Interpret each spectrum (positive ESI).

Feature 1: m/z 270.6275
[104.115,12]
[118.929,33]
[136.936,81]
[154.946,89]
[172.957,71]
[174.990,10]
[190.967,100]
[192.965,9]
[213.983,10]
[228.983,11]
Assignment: Likely inorganic or metal-containing ion. (p = 0.80). Retention 177 s.

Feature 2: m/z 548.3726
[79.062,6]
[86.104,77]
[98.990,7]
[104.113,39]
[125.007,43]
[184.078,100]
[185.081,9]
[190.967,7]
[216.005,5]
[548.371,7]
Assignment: A weak lead: LPC 20:2, C28H54NO7P, [M+H]+. Some main peaks are unassigned, so the spectrum may be mixed. Retention 190 s.

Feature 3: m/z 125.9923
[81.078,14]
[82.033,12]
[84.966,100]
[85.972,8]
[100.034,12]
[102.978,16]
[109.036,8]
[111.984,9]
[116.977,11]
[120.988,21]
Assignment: Likely inorganic or metal-containing ion. (p = 0.80). Retention 155 s.

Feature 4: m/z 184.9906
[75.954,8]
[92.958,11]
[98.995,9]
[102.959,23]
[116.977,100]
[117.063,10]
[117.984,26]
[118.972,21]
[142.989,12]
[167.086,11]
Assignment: Likely inorganic or metal-containing ion. (p = 0.80). Retention 217 s.

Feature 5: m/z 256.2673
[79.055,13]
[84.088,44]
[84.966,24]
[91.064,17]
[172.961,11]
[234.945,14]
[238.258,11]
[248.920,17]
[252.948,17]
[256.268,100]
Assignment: Neutral losses: H2O to 238.258. Retention 225 s.

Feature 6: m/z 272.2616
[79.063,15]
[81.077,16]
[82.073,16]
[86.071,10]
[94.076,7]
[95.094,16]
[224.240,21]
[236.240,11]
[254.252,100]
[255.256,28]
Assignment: Neutral losses: H2O to 254.252. Retention 164 s.

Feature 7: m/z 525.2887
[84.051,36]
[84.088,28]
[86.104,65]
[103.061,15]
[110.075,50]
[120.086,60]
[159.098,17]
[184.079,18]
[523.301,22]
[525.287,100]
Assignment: Unknown. Retention 151 s.

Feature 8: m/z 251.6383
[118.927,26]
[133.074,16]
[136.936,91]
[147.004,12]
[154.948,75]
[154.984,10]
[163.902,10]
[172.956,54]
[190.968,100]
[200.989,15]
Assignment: Likely inorganic or metal-containing ion. (p = 0.80). Retention 190 s.

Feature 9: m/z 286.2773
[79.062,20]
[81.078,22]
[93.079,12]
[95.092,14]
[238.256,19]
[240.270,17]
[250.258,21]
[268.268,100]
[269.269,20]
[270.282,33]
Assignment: Neutral losses: H2O to 268.268, 2 H2O to 250.258. Retention 170 s.

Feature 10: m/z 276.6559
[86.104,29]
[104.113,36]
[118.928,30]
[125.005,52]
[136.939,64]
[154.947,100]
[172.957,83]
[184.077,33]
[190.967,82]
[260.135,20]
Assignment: Likely inorganic or metal-containing ion. (p = 0.80). Retention 185 s.

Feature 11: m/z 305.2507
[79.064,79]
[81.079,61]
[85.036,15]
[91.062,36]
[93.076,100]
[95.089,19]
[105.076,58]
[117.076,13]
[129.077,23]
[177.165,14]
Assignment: Unknown. Retention 210 s.

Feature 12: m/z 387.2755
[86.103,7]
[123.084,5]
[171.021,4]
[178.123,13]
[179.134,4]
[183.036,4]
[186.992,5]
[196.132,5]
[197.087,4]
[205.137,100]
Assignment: Best ion formula, uncertain: C20H36N4NaO2+. A better scan would help confirm this. Some main peaks are unassigned, so the spectrum may be mixed. Retention 160 s.

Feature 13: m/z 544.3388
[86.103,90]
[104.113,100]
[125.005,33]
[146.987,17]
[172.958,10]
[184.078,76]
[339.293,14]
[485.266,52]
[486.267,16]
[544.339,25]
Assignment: Best ion formula, uncertain: C28H51NO7P+. Some main peaks are unassigned, so the spectrum may be mixed. Retention 186 s.

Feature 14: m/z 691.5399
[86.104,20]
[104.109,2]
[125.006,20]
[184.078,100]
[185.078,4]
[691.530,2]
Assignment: Best ion formula, uncertain: C37H76N2O7P+. (p = 0.62). Retention 230 s.
Peak formulas, by exact mass: 184.078 = C12H10NO+

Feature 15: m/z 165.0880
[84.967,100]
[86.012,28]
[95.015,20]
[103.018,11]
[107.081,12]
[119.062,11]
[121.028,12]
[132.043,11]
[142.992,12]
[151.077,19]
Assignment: Not annotated. Retention 156 s.

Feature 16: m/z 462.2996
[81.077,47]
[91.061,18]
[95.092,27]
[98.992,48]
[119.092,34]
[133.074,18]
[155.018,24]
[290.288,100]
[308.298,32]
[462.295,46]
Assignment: Best ion formula, uncertain: C23H45NO6P+. This ion alone may not settle the call. Retention 181 s.

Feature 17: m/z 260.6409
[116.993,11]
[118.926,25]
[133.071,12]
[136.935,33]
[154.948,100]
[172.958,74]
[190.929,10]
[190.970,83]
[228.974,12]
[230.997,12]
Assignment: Likely inorganic or metal-containing ion. A better scan would help confirm this. (p = 0.77). Retention 188 s.

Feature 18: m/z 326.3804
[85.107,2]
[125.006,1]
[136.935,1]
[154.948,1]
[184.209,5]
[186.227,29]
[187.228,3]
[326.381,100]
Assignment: Best ion formula, uncertain: C22H48N+. A better scan would help confirm this. Retention 191 s.

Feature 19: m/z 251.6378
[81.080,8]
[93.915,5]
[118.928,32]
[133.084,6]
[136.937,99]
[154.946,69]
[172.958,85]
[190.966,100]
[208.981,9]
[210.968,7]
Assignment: Likely inorganic or metal-containing ion. (p = 0.80). Retention 188 s.

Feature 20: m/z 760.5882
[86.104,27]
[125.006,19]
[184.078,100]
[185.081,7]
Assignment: C42H83NO8P+; most likely C42H82NO8P as [M+H]+. No structure assigned. Likely class: Glycerophospholipids. A better scan would help confirm this. (p = 0.83). Retention 231 s.
Peak formulas, by exact mass: 184.078 = C12H10NO+

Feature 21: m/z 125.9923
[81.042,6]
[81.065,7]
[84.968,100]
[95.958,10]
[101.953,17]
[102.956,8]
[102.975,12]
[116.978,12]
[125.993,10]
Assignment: Likely inorganic or metal-containing ion. (p = 0.80). Retention 216 s.

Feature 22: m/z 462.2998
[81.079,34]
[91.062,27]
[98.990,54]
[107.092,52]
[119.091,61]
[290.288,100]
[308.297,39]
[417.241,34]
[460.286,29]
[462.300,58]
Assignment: Best ion formula, uncertain: C23H45NO6P+. This ion alone may not settle the call. Retention 183 s.

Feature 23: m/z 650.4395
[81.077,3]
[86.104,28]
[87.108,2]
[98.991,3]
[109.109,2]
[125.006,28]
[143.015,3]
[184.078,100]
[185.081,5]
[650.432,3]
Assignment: Best ion formula, uncertain: C33H65NO9P+. Likely class: Glycerophospholipids. A better scan would help confirm this. (p = 0.77). Retention 201 s.
Peak formulas, by exact mass: 184.078 = C12H10NO+

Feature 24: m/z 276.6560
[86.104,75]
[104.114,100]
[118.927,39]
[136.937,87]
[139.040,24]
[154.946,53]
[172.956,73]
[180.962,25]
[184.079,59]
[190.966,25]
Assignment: Likely inorganic or metal-containing ion. (p = 0.80). Retention 182 s.

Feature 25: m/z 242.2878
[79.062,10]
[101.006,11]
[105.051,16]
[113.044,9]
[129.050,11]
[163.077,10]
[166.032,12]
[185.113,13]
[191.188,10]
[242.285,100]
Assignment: Unknown. Retention 179 s.

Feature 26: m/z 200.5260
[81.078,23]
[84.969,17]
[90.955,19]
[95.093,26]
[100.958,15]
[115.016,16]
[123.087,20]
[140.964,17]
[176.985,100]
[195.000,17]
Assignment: No confident match or formula. Retention 152 s.

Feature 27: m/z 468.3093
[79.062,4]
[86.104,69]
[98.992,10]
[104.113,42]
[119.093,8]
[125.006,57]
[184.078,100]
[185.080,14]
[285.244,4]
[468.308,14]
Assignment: Composition C22H47NO7P+; not identified further. Some main peaks are unassigned, so the spectrum may be mixed. Retention 174 s.

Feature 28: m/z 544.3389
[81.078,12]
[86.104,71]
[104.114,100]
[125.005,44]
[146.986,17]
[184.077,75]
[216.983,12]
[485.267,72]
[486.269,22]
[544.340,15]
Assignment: Composition C28H51NO7P+; not identified further. Some main peaks are unassigned, so the spectrum may be mixed. Retention 185 s.

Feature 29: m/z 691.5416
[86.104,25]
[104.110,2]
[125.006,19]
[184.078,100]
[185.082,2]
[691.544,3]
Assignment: Best ion formula, uncertain: C37H76N2O7P+. (p = 0.62). Retention 231 s.
Peak formulas, by exact mass: 691.544 = C37H76N2O7P+ precursor; 184.078 = C12H10NO+

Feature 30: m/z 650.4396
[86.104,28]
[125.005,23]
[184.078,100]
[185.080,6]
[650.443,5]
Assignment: Best ion formula, uncertain: C33H65NO9P+. A better scan would help confirm this. (p = 0.78). Retention 199 s.
Peak formulas, by exact mass: 650.443 = C33H65NO9P+ precursor; 184.078 = C12H10NO+

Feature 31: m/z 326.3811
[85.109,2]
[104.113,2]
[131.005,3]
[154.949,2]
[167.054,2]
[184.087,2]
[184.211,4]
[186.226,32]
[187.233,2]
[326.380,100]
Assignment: Composition C22H48N+; not identified further. A better scan would help confirm this. Retention 193 s.

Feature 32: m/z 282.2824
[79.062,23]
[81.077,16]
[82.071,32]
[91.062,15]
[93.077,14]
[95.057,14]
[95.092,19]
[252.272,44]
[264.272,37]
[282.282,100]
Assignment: Neutral losses: H2O to 264.272, CH2O to 252.272. Retention 170 s.

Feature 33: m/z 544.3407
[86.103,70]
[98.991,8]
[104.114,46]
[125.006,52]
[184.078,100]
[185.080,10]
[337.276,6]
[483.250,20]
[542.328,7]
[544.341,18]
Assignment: A weak lead: LPC 20:4, C28H50NO7P, [M+H]+. Some main peaks are unassigned, so the spectrum may be mixed. Retention 180 s.

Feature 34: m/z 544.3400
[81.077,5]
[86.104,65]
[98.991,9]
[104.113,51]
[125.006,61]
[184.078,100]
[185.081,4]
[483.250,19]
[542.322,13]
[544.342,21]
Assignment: C28H51NO7P+; most likely C28H50NO7P as [M+H]+. No structure assigned. Some main peaks are unassigned, so the spectrum may be mixed. Retention 179 s.

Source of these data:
Sample origin: Mus musculus
Mass spectrometer: impact
Sample: extract: organic (dichloromethane:methanol 3:1); material: ear tissue, lesion-adjacent edge or matched edge; treatment: uninfected control; time: 8 weeks post-infection
Data set: Leishmania major ear infection Apr 2017
